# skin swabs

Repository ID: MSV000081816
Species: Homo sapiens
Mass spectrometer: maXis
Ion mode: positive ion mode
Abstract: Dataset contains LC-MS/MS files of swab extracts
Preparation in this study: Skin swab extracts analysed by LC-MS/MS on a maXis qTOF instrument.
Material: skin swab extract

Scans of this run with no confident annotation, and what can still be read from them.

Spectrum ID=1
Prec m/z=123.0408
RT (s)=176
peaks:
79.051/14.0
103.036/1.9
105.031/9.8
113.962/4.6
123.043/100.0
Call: Tentative composition C5H8NaO2+. This ion alone may not settle the call. (p = 0.63)

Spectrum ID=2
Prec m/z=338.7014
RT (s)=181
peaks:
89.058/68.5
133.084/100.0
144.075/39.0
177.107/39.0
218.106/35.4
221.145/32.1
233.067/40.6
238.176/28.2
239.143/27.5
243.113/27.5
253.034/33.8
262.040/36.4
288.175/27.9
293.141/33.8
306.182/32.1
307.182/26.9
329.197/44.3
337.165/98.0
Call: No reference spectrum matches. No formula scored well. By mass alone: 89.058 C4H9O2+. Often a marker: 89.058 (polyethylene glycol unit); isomers are possible.

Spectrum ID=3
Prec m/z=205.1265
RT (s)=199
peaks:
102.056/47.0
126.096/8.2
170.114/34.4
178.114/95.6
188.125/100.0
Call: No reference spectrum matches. No formula scored well. Losses from the precursor: HCN to 178.114.

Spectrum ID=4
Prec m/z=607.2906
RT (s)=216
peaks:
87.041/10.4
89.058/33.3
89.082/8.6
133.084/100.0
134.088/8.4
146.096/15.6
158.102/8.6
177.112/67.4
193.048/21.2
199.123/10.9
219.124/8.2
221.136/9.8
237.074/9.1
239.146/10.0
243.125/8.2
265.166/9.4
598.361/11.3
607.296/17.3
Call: Tentative composition C28H47O14+. A better scan would help confirm this.

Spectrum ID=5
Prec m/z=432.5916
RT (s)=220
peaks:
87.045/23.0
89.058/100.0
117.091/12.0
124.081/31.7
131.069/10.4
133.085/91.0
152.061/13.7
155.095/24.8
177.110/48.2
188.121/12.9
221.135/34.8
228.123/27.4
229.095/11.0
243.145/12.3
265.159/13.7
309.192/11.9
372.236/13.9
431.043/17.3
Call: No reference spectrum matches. No formula scored well. By mass alone: 89.058 C4H9O2+, 87.045 C4H7O2+. Often a marker: 89.058 (polyethylene glycol unit); isomers are possible.

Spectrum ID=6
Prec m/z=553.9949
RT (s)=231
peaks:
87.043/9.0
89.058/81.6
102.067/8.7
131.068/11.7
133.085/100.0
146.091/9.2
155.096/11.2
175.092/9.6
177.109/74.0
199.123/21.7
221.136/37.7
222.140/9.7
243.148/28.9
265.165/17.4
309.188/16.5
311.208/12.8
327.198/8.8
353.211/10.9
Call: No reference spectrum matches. No formula scored well. By mass alone: 146.091 C5H12N3O2+, 89.058 C4H9O2+, 87.043 C4H7O2+. Often a marker: 89.058 (polyethylene glycol unit); isomers are possible.

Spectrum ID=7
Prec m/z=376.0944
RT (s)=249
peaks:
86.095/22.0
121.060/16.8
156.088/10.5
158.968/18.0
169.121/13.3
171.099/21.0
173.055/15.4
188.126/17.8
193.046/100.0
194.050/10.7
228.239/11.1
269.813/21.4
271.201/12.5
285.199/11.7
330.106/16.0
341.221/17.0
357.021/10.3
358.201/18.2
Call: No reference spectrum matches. Tentative formulas, best first: C15H17F3N3O3S+, score 0.63. Top candidate: [M+H]+ of C15H16F3N3O3S. By mass alone: 86.095 C5H12N+. Often a marker: 86.095 (leucine or isoleucine immonium); isomers are possible.

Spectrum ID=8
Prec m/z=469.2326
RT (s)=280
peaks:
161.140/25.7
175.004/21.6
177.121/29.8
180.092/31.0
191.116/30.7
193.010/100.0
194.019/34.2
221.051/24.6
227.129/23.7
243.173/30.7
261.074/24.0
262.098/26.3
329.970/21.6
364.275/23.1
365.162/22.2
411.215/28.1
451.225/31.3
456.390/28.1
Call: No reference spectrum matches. No formula scored well. Losses from the precursor: H2O to 451.225. By mass alone: 161.140 C6H17N4O+.

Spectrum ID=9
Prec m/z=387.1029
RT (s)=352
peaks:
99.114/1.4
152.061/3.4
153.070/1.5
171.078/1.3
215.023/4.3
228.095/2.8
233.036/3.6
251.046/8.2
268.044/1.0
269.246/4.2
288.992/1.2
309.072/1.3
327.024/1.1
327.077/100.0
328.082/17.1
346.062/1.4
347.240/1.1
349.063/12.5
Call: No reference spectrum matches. Tentative formulas, best first: C20H20O6P+, score 0.10.

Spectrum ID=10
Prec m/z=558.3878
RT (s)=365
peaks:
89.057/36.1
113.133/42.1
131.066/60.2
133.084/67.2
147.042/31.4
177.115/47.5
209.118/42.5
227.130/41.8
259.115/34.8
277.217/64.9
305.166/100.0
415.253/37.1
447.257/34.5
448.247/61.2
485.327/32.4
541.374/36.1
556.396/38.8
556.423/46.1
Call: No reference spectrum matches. No formula scored well. By mass alone: 113.133 C8H17+.

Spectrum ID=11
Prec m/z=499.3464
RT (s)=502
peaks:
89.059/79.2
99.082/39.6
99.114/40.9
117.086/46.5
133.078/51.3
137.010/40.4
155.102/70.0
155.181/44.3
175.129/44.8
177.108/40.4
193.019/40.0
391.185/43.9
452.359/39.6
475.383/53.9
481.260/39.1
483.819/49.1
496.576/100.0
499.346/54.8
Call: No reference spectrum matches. No formula scored well. By mass alone: 155.181 C11H23+, 89.059 C4H9O2+. Often a marker: 89.059 (polyethylene glycol unit); isomers are possible.

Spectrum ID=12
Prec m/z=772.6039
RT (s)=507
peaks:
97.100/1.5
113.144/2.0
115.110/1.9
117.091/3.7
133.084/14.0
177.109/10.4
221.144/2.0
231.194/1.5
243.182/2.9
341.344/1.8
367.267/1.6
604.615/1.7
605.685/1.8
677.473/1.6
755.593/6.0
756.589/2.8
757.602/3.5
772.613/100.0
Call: Tentative composition C40H86NO12+. A better scan would help confirm this.

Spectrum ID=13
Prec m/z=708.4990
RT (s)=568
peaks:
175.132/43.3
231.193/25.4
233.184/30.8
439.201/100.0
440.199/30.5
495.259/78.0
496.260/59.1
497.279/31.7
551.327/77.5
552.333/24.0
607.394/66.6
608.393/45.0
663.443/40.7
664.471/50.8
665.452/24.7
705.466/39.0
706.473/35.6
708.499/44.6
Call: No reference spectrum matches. No formula scored well. Losses from the precursor: C2H7N to 663.443.

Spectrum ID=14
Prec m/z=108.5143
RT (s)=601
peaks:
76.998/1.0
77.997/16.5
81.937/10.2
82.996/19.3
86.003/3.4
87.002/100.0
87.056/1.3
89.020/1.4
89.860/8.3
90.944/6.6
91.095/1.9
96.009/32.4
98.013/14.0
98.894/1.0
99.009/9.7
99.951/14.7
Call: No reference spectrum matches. No formula scored well.
